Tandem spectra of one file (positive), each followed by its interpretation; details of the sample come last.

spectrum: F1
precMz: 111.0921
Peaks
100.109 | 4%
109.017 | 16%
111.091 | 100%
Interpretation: Tentative composition C6H11N2+. This scan alone may not settle the call. Elutes at 592 s.

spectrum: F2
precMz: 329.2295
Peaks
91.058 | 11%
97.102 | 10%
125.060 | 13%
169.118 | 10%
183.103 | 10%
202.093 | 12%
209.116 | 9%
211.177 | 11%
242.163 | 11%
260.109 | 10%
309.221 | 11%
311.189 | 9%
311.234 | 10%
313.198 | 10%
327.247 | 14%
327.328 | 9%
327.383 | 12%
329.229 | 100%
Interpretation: Small ions: 125.060 C7H9O2+. No confident formula. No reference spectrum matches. Elutes at 583 s.

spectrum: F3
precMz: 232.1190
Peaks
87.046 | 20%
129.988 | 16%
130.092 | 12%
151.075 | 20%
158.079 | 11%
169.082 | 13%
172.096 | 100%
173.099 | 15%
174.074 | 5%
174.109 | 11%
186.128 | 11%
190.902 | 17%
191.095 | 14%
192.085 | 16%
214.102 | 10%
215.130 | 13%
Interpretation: Tentative composition C10H18NO5+. Elutes at 590 s.

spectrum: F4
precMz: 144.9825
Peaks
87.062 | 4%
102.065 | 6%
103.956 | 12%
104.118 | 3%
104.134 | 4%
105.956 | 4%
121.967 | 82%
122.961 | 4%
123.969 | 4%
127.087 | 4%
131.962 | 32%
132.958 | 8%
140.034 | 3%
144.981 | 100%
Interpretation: Likely inorganic or metal-containing ion. Elutes at 597 s.

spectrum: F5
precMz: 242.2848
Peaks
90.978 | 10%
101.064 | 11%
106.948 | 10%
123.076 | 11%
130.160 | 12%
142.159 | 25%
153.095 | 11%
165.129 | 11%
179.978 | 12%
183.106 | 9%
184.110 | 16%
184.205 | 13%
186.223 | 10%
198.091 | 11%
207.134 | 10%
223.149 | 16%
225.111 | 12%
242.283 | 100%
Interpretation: Composition C16H36N+; not identified further. Elutes at 597 s.

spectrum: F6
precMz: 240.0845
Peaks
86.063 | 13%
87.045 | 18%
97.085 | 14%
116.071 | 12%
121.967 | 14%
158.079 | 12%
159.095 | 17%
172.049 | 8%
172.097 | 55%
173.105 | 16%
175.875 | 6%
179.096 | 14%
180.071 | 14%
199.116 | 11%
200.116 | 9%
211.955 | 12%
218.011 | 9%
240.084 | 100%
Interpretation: Small ions: 172.097 C8H14NO3+, 116.071 C5H10NO2+. No confident formula. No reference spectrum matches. Elutes at 586 s.

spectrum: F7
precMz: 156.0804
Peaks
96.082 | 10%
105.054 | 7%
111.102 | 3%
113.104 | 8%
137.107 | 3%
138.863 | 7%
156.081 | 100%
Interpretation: Tentative composition C11H10N+. This scan alone may not settle the call. Elutes at 588 s.

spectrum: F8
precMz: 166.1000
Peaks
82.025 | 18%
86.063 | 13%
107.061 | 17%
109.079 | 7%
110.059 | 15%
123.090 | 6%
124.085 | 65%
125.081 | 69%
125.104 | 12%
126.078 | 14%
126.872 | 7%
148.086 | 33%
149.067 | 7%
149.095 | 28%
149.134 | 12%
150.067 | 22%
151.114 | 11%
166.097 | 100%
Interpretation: No confident formula. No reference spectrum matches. Elutes at 596 s.

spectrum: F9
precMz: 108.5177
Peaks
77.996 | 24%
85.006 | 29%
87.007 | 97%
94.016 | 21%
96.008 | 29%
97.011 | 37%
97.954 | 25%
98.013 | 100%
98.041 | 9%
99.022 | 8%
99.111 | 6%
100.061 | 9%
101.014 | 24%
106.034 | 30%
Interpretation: No confident formula. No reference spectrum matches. Elutes at 598 s.

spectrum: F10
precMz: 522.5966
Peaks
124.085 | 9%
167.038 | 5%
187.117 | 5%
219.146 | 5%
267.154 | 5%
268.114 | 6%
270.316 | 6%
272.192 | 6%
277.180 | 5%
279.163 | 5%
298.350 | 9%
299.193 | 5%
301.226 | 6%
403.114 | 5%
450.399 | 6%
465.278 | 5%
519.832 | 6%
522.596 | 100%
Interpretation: Tentative composition C36H76N+. Elutes at 584 s.

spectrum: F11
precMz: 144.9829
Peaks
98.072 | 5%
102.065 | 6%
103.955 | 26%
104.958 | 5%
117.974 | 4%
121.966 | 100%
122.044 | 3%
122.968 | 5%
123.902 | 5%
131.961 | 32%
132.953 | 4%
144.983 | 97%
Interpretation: Likely inorganic or metal-containing ion. Elutes at 593 s.

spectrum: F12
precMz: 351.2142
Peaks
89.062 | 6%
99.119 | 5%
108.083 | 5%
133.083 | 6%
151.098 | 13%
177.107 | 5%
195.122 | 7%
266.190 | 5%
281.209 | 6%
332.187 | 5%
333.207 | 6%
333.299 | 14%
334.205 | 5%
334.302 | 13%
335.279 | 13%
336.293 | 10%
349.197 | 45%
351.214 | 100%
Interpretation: No confident formula. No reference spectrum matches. Elutes at 583 s.

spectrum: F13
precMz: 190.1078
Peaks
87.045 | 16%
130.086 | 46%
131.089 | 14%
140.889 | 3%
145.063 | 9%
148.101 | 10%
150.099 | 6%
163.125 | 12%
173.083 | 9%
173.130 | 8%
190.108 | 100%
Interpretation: Composition C8H16NO4+; not identified further. This scan alone may not settle the call. Elutes at 583 s.

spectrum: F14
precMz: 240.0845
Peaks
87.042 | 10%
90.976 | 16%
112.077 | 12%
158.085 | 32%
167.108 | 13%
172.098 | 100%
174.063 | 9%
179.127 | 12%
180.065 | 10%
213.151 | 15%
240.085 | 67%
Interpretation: Tentative composition C9H15NNaO5+. This ion alone may not settle the call. Elutes at 589 s.

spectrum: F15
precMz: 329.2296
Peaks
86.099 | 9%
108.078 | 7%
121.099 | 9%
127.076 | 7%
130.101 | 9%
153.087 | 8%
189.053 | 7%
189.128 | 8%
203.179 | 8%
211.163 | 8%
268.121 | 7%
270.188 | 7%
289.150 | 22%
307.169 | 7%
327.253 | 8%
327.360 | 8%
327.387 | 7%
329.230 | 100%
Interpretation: Small ions: 127.076 C7H11O2+. No confident formula. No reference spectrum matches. Elutes at 588 s.

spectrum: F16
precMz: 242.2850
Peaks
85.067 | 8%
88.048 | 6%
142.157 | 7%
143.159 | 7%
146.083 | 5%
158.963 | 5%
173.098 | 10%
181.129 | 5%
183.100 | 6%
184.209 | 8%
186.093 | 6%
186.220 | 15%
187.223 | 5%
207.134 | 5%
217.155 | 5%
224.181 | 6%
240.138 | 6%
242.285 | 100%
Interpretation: Composition C16H36N+; not identified further. Elutes at 591 s.

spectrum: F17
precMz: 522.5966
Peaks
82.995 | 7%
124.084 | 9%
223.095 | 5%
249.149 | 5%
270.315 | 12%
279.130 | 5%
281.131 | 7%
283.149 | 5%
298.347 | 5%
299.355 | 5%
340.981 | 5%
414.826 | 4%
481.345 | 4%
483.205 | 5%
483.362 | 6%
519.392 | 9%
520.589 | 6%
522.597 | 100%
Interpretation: Tentative composition C36H76N+. Elutes at 582 s.

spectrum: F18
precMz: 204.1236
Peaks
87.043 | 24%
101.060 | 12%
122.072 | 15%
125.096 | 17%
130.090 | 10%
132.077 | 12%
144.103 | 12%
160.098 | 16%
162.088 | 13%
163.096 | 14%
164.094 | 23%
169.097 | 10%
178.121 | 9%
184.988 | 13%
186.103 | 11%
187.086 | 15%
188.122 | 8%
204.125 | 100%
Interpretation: Mass differences fit C2H4O2 to 144.103. Small ions: 160.098 C7H14NO3+, 144.103 C7H14NO2+. No confident formula. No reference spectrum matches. Elutes at 596 s.

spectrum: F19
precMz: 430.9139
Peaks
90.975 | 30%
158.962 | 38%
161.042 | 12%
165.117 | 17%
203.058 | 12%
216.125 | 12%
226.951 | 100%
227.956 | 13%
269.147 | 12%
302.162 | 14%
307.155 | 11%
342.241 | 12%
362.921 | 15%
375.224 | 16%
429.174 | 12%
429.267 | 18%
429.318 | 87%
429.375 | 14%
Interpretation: Likely inorganic or metal-containing ion. This scan alone may not settle the call. Elutes at 596 s.

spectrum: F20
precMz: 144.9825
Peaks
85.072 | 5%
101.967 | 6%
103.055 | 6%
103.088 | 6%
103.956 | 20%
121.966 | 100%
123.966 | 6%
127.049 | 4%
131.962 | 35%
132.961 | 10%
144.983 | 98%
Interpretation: Likely inorganic or metal-containing ion. Elutes at 594 s.

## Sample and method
Listed for the study as a whole: Homo sapiens, environmental samples
Mass spectrometer: maXis
Preparation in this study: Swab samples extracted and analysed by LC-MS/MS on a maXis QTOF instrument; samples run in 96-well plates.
Sample metadata: material: house wall surface
Project: Amazon skin and environmental samples
Repository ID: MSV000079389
